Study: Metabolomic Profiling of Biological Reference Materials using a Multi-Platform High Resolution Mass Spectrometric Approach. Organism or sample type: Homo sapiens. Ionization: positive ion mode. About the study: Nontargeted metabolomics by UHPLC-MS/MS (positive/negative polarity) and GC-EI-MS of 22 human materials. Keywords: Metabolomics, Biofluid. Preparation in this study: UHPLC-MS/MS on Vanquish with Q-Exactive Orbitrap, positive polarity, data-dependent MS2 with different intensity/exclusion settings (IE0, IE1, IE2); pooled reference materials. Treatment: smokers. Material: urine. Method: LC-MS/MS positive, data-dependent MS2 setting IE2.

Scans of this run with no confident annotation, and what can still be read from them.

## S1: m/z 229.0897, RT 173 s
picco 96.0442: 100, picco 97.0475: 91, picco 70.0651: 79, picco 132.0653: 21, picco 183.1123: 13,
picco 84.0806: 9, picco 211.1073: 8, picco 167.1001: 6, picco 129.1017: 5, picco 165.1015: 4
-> Composition C10H14NO5+; not identified further. What was isolated is the M+1 isotope of that ion. (p = 0.97)

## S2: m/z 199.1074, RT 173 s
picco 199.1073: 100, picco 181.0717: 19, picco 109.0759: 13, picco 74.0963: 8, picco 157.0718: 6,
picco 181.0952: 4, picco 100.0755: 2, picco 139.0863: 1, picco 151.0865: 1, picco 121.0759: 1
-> Tentative composition C9H15N2O3+.

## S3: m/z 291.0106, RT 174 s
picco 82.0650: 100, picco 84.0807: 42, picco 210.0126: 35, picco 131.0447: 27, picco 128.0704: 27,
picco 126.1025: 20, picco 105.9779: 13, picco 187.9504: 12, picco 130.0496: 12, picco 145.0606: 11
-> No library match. No formula scored well. Small ions: 130.0496 C5H8NO3+, 84.0807 C5H10N+, 82.0650 C5H8N+. Possible markers: 84.0807 (lysine or pipecolate immonium).

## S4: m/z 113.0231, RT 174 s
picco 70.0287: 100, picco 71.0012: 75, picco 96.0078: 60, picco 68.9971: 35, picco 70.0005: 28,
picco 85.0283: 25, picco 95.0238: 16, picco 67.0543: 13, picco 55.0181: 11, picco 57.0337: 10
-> Composition C5H5O3+; not identified further. This scan alone may not settle the call.

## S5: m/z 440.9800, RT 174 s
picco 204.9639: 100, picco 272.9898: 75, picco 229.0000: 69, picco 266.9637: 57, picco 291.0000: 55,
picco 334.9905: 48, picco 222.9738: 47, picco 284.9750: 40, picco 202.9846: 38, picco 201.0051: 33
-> Reads as inorganic or metal-containing ion. (p = 0.80)

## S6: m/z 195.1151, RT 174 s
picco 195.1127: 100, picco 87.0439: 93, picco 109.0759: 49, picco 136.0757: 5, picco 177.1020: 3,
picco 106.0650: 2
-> C10H15N2O2+; most likely C10H14N2O2 as [M+H]+. No structure assigned. (p = 0.86).
Peak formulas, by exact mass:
  87.0439 C4H7O2+
  109.0759 C6H9N2+ (loss of C4H6O2)
  136.0757 C8H10NO+ (loss of C2H5NO)
  195.1127 C10H15N2O2+ precursor

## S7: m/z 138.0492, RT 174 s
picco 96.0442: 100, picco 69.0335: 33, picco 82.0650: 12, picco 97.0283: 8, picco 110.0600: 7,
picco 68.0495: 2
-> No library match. No formula scored well.

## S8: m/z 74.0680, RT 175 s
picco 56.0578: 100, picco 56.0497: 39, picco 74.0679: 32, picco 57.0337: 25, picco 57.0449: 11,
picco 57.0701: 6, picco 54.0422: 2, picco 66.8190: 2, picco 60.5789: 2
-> Composition C4H9O+; not identified further. What was isolated is the M+1 isotope of that ion.

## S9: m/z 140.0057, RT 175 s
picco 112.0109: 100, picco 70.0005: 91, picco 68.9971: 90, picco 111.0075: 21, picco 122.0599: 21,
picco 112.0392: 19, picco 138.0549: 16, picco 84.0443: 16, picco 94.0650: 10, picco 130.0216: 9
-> Composition C6H3O4+; not identified further. What was isolated is the M+1 isotope of that ion.

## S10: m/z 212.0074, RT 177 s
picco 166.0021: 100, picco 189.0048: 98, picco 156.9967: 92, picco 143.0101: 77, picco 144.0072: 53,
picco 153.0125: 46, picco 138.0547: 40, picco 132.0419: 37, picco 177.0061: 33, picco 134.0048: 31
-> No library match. No formula scored well. Neutral losses: CH2O2 to 166.0021, HPO3 to 132.0419.

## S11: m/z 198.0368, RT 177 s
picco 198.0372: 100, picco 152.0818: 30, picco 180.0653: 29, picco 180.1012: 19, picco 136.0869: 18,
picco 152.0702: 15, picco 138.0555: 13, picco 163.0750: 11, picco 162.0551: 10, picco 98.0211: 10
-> Composition C6H9NNaO5+; not identified further. Another ion of the same compound would help confirm this.

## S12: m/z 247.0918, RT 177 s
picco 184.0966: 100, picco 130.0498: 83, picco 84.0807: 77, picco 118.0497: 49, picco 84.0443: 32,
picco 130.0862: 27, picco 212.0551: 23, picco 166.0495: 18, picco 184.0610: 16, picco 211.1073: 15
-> C9H15N2O6+; most likely C9H14N2O6 as [M+H]+. No structure assigned. Likely class: Carboxylic acids and derivatives. (p = 0.99).
Structure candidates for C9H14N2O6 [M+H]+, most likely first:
  succinylglutamine, NC(=O)CCC(NC(=O)CCC(=O)O)C(=O)O: 0.43
  2-[(4-amino-4-oxobutanoyl)amino]pentanedioic acid, NC(=O)CCC(=O)NC(CCC(=O)O)C(=O)O: 0.08
  other: 0.49
Peak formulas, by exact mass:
  84.0443 C4H6NO+
  84.0807 C5H10N+
  118.0497 C4H8NO3+
  130.0498 C5H8NO3+
  130.0862 C6H12NO2+
  166.0495 C8H8NO3+ (loss of CH7NO3)
  184.0610 C8H10NO4+ (loss of CH5NO2)
  212.0551 C9H10NO5+ (loss of H2O + NH3)

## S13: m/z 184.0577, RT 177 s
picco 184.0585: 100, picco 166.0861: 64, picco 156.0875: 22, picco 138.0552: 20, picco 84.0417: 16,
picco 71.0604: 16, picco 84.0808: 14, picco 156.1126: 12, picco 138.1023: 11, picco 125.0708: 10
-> Composition C6H11NNaO4+; not identified further. Another ion of the same compound would help confirm this.

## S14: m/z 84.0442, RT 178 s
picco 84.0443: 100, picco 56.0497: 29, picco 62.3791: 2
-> C4H6NO+; most likely C4H5NO as [M+H]+. No structure assigned. This scan alone may not settle the call. (p = 0.84).
Structure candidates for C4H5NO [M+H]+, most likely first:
  3-methylideneazetidin-2-one, C=C1CNC1=O: 0.07
  allyl isocyanate, C=CCN=C=O: 0.04
  3-ethenylaziridin-2-one, C=CC1NC1=O: 0.03
  other: 0.86
Peak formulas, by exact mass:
  56.0497 C3H6N+ (loss of CO)
  84.0443 C4H6NO+ precursor

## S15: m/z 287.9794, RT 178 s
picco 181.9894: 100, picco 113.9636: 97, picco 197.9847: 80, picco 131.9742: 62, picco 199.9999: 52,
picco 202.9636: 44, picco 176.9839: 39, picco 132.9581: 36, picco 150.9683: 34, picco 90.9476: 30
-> Reads as inorganic or metal-containing ion. (p = 0.80)

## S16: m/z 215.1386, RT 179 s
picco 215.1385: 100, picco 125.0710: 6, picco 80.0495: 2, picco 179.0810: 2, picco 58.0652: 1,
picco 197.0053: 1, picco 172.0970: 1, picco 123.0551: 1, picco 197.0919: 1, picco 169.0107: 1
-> Composition C10H19N2O3+; not identified further. This scan alone may not settle the call. (p = 0.97).
Peak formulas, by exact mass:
  58.0652 C3H8N+
  80.0495 C5H6N+
  125.0710 C6H9N2O+ (loss of C4H10O2)
  172.0970 C8H14NO3+ (loss of C2H5N)
  215.1385 C10H19N2O3+ precursor

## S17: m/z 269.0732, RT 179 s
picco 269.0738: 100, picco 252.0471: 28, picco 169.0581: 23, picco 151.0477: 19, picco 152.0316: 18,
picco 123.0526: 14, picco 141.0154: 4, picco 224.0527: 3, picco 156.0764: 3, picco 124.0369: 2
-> C9H14N2NaO6+; most likely C9H14N2O6 as [M+Na]+. No structure assigned. Likely class: Carboxylic acids and derivatives. Another ion of the same compound would help confirm this. (p = 0.85).
Peak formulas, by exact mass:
  123.0526 C4H8N2NaO+
  124.0369 C4H7NNaO2+
  141.0154 C4H6NaO4+
  151.0477 C5H8N2NaO2+
  152.0316 C5H7NNaO3+
  169.0581 C5H10N2NaO3+
  224.0527 C8H11NNaO5+ (loss of CH3NO)
  252.0471 C9H11NNaO6+ (loss of NH3)
  269.0738 C9H14N2NaO6+ precursor

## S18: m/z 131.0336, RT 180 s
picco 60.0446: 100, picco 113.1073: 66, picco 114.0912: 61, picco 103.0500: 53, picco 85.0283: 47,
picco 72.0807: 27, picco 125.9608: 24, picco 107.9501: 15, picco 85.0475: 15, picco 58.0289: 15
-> C5H7O4+; most likely C5H6O4 as [M+H]+. No structure assigned. Much of the strong signal is not assigned to this ion.

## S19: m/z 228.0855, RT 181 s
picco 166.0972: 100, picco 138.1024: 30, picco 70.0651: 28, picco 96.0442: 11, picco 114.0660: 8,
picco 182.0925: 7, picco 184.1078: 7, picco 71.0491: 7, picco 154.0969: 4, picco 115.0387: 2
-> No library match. No formula scored well. Neutral losses: C5H8O4 to 96.0442. Small ions: 96.0442 C5H6NO+, 71.0491 C4H7O+, 70.0651 C4H8N+. Possible markers: 70.0651 (proline immonium).

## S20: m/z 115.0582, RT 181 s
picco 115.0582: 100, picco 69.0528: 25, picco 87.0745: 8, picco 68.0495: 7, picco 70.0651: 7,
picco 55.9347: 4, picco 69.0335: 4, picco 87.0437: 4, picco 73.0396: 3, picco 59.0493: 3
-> Composition C5H8NO2+; not identified further. What was isolated is the M+1 isotope of that ion.

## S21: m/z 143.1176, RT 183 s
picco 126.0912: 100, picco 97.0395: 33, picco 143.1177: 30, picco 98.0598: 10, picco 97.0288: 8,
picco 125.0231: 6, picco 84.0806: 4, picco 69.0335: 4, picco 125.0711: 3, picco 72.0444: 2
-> C7H15N2O+; most likely C7H14N2O as [M+H]+. No structure assigned. (p = 0.85).
Peak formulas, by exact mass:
  84.0806 C5H10N+ (loss of C2H5NO)
  98.0598 C5H8NO+ (loss of C2H7N)
  126.0912 C7H12NO+ (loss of NH3)
  143.1177 C7H15N2O+ precursor

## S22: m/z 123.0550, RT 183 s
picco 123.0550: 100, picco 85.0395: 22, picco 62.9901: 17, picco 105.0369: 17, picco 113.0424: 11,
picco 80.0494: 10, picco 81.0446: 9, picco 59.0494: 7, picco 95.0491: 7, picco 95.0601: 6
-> C6H7N2O+; most likely C6H6N2O as [M+H]+. No structure assigned.

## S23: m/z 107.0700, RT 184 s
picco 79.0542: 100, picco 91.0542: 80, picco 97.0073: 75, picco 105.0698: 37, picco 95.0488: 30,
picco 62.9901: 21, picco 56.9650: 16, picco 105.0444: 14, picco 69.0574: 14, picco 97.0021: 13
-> Composition C4H11O3+; not identified further. This scan alone may not settle the call.

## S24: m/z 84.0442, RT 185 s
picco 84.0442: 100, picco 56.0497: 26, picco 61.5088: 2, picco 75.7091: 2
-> C4H6NO+; most likely C4H5NO as [M+H]+. No structure assigned. This scan alone may not settle the call. (p = 0.75).
Peak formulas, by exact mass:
  56.0497 C3H6N+ (loss of CO)
  84.0442 C4H6NO+ precursor

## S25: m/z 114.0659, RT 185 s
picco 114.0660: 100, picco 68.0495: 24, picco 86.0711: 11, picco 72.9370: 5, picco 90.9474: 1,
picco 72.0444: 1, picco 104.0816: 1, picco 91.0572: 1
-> Composition C4H8N3O+; not identified further.

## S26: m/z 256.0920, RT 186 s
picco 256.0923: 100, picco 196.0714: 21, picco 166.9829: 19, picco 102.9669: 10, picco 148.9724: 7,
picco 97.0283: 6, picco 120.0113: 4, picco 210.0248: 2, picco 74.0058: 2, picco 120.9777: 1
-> Composition C10H14N3O5+; not identified further. This scan alone may not settle the call.

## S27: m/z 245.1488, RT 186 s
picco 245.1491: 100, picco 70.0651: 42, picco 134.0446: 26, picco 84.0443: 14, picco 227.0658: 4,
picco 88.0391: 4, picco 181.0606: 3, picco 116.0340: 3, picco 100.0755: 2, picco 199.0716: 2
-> Tentative composition C11H21N2O4+. (p = 0.51).
Peak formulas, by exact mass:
  70.0651 C4H8N+
  84.0443 C4H6NO+
  88.0391 C3H6NO2+
  100.0755 C5H10NO+
  116.0340 C4H6NO3+
  134.0446 C4H8NO4+
  245.1491 C11H21N2O4+ precursor

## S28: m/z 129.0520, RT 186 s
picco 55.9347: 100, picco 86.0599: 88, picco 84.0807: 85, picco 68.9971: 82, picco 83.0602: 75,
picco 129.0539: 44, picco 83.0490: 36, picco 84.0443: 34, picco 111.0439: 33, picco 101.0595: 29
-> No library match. No formula scored well. Small ions: 84.0443 C4H6NO+, 83.0602 C4H7N2+. Possible markers: 84.0443 (glutamate or glutamine fragment).

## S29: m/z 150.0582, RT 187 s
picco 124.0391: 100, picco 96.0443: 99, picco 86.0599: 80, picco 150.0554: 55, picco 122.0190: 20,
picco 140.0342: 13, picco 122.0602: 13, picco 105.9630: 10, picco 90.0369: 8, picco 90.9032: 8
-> C5H12NO2S+; most likely C5H11NO2S as [M+H]+. No structure assigned. This scan alone may not settle the call. (p = 0.80).
Peak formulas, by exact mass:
  86.0599 C4H8NO+ (loss of CH4OS)
  90.0369 C3H8NS+ (loss of C2H4O2)
  96.0443 C5H6NO+ (loss of H6OS)

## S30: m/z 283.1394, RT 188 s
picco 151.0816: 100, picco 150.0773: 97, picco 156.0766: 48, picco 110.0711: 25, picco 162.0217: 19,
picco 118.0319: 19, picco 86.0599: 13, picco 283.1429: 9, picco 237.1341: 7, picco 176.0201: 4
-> [M+H]+ of C12H18N4O4; best candidate, uncertain: CC(=O)NCCCC(=O)NC(Cc1cnc[nH]1)C(=O)O. Likely class: Carboxylic acids and derivatives. This scan alone may not settle the call. (p = 0.51).
Structure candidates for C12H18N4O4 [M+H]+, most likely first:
  CC(=O)NCCCC(=O)NC(Cc1cnc[nH]1)C(=O)O: 0.51
  other: 0.49
Peak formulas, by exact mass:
  86.0599 C4H8NO+
  110.0711 C5H8N3+
  156.0766 C6H10N3O2+
  237.1341 C11H17N4O2+ (loss of CH2O2)
  283.1429 C12H19N4O4+ precursor

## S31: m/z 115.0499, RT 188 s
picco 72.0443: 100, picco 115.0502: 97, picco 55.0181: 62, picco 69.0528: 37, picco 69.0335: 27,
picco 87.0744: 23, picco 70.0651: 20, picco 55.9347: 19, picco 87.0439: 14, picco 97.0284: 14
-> C4H7N2O2+; most likely C4H6N2O2 as [M+H]+. No structure assigned. (p = 0.77).
Peak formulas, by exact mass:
  55.0181 C3H3O+ (loss of CH4N2O)
  72.0443 C3H6NO+ (loss of HNCO)
  115.0502 C4H7N2O2+ precursor

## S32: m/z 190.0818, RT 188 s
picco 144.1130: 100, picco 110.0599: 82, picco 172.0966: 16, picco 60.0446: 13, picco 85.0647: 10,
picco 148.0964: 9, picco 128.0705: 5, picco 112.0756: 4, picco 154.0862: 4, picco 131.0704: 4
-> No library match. No formula scored well. Small ions: 128.0705 C6H10NO2+, 110.0599 C6H8NO+, 85.0647 C5H9O+, 60.0446 C2H6NO+.

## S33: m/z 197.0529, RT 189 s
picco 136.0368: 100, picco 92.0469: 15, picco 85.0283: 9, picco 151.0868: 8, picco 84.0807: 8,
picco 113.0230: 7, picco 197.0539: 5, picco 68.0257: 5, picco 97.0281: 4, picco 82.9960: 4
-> Tentative composition C6H10N2NaO4+. (p = 0.83).
Structure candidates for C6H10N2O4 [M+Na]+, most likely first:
  4-carbamoyloxybut-2-enyl carbamate, NC(=O)OCC=CCOC(N)=O: 0.36
  other: 0.64
Peak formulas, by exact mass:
  84.0807 C5H10N+
  85.0283 C4H5O2+
  92.0469 C4H7NNa+
  97.0281 C5H5O2+
  113.0230 C5H5O3+ (loss of CH5N2NaO)
  136.0368 C5H7NNaO2+ (loss of CH3NO2)
  197.0539 C6H10N2NaO4+ precursor

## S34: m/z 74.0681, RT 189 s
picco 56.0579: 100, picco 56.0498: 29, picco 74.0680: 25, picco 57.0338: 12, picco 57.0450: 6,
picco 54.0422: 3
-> Composition C4H9O+; not identified further. What was isolated is the M+1 isotope of that ion.
